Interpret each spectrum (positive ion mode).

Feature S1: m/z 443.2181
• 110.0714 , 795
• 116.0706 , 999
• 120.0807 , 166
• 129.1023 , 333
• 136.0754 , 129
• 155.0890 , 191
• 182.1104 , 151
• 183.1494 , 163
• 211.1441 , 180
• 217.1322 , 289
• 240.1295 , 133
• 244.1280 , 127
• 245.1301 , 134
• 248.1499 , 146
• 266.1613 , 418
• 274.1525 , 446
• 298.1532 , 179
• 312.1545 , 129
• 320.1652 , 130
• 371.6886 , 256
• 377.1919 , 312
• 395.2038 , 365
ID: Fragments with one fitting formula: 129.1023 C6H13N2O+, 120.0807 C8H10N+, 116.0706 C5H10NO2+, 110.0714 C5H8N3+. Commonly read as 120.0807 (phenylalanine immonium), 110.0714 (histidine immonium), though other structures fit. Formula: undetermined. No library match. RT 243 s.

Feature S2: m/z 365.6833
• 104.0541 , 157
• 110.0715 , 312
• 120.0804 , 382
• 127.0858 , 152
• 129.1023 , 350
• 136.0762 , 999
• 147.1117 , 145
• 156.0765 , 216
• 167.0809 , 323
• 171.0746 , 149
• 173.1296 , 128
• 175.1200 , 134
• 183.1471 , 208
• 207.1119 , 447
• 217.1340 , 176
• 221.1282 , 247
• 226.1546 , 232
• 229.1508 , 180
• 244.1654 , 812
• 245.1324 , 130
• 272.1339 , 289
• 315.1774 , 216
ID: Fragments with one fitting formula: 156.0765 C6H10N3O2+, 136.0762 C8H10NO+, 129.1023 C6H13N2O+, 120.0804 C8H10N+, 110.0715 C5H8N3+. Commonly read as 136.0762 (tyrosine immonium), 120.0804 (phenylalanine immonium), 110.0715 (histidine immonium), though other structures fit. Formula: undetermined. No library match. RT 249 s.

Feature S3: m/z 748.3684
• 129.1023 , 59 (C6H13N2O+)
• 147.1127 , 77 (C6H15N2O2+)
• 171.0759 , 44 (C7H11N2O3+)
• 185.0910 , 42
• 217.1328 , 339 (C11H15N5+•)
• 226.1550 , 140 (C11H20N3O2+)
• 233.0953 , 104
• 244.1653 , 999 (C11H22N3O3+)
• 245.1261 , 139
• 245.1685 , 127
• 261.0894 , 213
• 340.1337 , 45
• 358.1423 , 78
• 391.2329 , 62
• 488.2858 , 326
• 489.2881 , 100
• 682.3555 , 144 (C34H48N7O8+)
• 683.3574 , 63
• 730.3586 , 59 (C35H52N7O8S+)
• 746.3527 , 195
• 748.3669 , 483 (precursor)
ID: [M+H]+ of C35H53N7O9S; probably CSCCC(NC(=O)C(N)CCC(=O)O)C(=O)N1CCCC1C(=O)NC(Cc1ccccc1)C(=O)N1CCCC1C(=O)NC(CCCCN)C(=O)O or a near isomer. Likely class: Polypeptides. Estimated probability 0.76. RT 249 s.
Ranked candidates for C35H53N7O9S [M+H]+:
CSCCC(NC(=O)C(N)CCC(=O)O)C(=O)N1CCCC1C(=O)NC(Cc1ccccc1)C(=O)N1CCCC1C(=O)NC(CCCCN)C(=O)O 0.76
other 0.24

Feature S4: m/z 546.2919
• 116.0707 , 96 (C5H10NO2+)
• 136.0756 , 125 (C8H10NO+)
• 143.1176 , 83 (C7H15N2O+)
• 171.1126 , 51 (C8H15N2O2+)
• 233.1281 , 999 (C13H17N2O2+)
• 234.1312 , 153
• 261.1231 , 460 (C14H17N2O3+)
• 262.1260 , 71
• 268.1643 , 51
• 279.1333 , 173
• 376.1863 , 134 (C19H26N3O5+)
ID: Tentatively CC(N)C(=O)NC(C(=O)N1CCCC1C(=O)NC(Cc1ccc(O)cc1)C(=O)N1CCCC1C(=O)O)C(C)C or a related isomer (C27H39N5O7, [M+H]+). Likely class: Polypeptides. Estimated probability 0.64. RT 251 s.
Ranked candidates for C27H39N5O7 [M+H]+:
CC(N)C(=O)NC(C(=O)N1CCCC1C(=O)NC(Cc1ccc(O)cc1)C(=O)N1CCCC1C(=O)O)C(C)C 0.64
other 0.36

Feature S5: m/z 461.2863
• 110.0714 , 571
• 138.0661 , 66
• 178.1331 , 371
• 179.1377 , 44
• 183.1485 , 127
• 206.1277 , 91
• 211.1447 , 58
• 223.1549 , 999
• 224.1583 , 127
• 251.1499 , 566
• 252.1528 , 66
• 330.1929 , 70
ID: Fragments with one fitting formula: 138.0661 C6H8N3O+, 110.0714 C5H8N3+. Commonly read as 110.0714 (histidine immonium), though other structures fit. Formula: undetermined. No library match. RT 255 s.

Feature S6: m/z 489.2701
• 116.0705 , 175 (C5H10NO2+)
• 136.0754 , 513 (C8H10NO+)
• 183.1487 , 584 (C10H19N2O+)
• 184.1525 , 62
• 211.1440 , 688 (C11H19N2O2+)
• 212.1469 , 94
• 233.1281 , 999 (C13H17N2O2+)
• 234.1304 , 122
• 244.1285 , 68 (C10H18N3O4+)
• 261.1232 , 519 (C14H17N2O3+)
• 262.1253 , 86
• 263.1373 , 88
• 279.1334 , 364 (C14H19N2O4+)
• 280.1364 , 54
• 374.2064 , 115 (C20H28N3O4+)
• 376.1871 , 138 (C19H26N3O5+)
• 489.2705 , 96 (precursor)
ID: Tentatively CC(C)CC(N)C(=O)N1CCCC1C(=O)NC(Cc1ccc(O)cc1)C(=O)N1CCCC1C(=O)O or a related isomer (C25H36N4O6, [M+H]+). Likely class: Polypeptides. Estimated probability 0.53. RT 260 s.
Ranked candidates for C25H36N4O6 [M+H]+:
CC(C)CC(N)C(=O)N1CCCC1C(=O)NC(Cc1ccc(O)cc1)C(=O)N1CCCC1C(=O)O 0.34
CCC(C)C(N)C(=O)N1CCCC1C(=O)NC(Cc1ccc(O)cc1)C(=O)N1CCCC1C(=O)O (in silico) 0.06
other 0.60

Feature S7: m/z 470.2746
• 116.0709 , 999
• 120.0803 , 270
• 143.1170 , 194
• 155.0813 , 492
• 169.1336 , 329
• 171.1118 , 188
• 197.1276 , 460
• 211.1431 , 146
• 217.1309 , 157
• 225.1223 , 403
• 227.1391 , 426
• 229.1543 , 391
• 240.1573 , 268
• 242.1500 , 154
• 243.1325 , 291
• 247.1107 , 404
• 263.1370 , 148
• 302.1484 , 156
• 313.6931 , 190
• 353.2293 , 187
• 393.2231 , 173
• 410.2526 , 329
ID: Fragments with one fitting formula: 120.0803 C8H10N+, 116.0709 C5H10NO2+. Commonly read as 120.0803 (phenylalanine immonium), though other structures fit. Formula: undetermined. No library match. RT 269 s.

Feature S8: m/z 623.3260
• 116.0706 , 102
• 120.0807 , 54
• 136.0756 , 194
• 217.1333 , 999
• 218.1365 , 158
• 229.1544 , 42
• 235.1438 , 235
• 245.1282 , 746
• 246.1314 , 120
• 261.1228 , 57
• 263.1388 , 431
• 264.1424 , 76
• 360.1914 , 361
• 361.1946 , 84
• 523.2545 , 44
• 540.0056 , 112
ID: Fragments with one fitting formula: 120.0807 C8H10N+, 116.0706 C5H10NO2+. Formula: undetermined. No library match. RT 288 s.

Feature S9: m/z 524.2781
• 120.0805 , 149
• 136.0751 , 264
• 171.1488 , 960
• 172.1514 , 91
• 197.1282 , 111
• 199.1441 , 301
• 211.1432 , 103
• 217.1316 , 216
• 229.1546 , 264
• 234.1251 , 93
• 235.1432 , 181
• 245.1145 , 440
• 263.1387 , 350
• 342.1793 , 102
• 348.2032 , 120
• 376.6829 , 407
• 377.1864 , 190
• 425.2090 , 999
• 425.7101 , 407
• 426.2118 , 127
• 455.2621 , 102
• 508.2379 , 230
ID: Fragments with one fitting formula: 120.0805 C8H10N+. Formula: undetermined. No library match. RT 294 s.

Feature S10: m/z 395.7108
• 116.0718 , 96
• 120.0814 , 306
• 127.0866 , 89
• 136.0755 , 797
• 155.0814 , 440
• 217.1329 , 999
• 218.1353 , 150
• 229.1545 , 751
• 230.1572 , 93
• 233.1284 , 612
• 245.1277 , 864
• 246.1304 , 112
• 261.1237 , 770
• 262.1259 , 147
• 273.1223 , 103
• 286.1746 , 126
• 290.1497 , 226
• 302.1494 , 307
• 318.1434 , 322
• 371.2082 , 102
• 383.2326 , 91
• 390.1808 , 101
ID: Fragments with one fitting formula: 127.0866 C6H11N2O+, 120.0814 C8H10N+. Commonly read as 120.0814 (phenylalanine immonium), though other structures fit. Formula: undetermined. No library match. RT 297 s.

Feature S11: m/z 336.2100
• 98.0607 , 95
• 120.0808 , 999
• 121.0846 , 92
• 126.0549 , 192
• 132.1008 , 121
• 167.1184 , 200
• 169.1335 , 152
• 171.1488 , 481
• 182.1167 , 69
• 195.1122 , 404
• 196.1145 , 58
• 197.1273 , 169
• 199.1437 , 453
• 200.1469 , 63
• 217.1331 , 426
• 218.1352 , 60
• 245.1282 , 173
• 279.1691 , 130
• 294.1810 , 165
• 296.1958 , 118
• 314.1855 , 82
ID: Fragments with one fitting formula: 167.1184 C9H15N2O+, 126.0549 C6H8NO2+, 120.0808 C8H10N+, 98.0607 C5H8NO+. Commonly read as 120.0808 (phenylalanine immonium), though other structures fit. Formula: undetermined. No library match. RT 306 s.

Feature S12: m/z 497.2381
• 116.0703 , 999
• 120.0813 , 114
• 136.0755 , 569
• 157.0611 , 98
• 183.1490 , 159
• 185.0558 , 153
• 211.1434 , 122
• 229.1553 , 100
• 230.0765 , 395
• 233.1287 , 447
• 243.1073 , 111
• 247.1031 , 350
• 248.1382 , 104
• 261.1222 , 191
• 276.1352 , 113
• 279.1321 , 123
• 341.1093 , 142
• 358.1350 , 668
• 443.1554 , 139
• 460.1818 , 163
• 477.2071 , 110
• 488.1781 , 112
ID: Fragments with one fitting formula: 157.0611 C6H9N2O3+, 120.0813 C8H10N+, 116.0703 C5H10NO2+. Formula: undetermined. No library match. RT 310 s.

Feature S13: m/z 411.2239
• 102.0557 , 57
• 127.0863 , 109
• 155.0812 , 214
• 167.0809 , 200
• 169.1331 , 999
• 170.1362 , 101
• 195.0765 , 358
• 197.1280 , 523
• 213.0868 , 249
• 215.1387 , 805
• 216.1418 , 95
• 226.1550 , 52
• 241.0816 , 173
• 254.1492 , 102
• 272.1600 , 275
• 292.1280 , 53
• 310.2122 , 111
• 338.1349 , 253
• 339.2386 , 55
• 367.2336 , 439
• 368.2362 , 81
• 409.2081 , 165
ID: Fragments with one fitting formula: 102.0557 C4H8NO2+. Candidate ion formulas, none certain: C19H31N4O6+ 0.13. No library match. RT 328 s.

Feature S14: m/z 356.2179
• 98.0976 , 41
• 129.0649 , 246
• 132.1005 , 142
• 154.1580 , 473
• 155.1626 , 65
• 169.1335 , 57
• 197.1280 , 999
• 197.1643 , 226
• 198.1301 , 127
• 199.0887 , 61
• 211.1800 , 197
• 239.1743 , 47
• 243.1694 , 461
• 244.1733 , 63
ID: Best ion formula, uncertain: C17H30N3O5+. A better scan would help confirm this. RT 334 s.

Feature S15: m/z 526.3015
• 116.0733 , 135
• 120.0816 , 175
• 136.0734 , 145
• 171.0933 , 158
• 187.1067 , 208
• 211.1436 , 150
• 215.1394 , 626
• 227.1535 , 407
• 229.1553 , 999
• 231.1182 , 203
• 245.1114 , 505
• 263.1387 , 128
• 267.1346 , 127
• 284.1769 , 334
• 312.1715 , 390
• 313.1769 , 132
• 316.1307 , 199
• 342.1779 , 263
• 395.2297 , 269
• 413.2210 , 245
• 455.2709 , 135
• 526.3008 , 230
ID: Fragments with one fitting formula: 120.0816 C8H10N+. Commonly read as 120.0816 (phenylalanine immonium), though other structures fit. Formula: undetermined. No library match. RT 338 s.

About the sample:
Species: Staphylococcus aureus
Acquired on: maXis
Setting: anaerobic
Method: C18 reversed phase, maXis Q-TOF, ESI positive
Medium: BHI with XAD16
Treatment: monoculture
Extract: methanol-water (4:1)
Material: culture XAD16 extract
Strain: JE2
Dataset: C.acnes and S.aureus BHI coculture Pre XAD
Repository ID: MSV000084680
